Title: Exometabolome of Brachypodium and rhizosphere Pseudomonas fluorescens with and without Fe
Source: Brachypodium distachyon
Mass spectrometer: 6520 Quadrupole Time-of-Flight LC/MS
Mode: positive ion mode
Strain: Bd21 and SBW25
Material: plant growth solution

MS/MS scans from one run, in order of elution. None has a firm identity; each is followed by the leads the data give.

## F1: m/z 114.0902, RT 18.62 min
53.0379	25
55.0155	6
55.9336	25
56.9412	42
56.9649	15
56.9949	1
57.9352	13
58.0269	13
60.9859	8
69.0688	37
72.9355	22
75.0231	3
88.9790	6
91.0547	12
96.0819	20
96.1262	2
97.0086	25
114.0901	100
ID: Ion formula C6H12NO+; adduct and structure open.

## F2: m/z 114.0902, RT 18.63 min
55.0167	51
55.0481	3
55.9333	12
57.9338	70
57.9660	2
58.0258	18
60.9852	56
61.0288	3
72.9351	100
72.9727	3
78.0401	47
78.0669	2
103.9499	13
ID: Tentative composition C6H12NO+. This scan alone may not settle the call. Some main peaks are unassigned, so the spectrum may be mixed.

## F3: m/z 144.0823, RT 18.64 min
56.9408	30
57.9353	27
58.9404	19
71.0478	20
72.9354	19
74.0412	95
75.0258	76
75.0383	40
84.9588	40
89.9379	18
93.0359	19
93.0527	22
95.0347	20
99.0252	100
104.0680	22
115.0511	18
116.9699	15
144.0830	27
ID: Neutral losses: C2H7N to 99.0252.
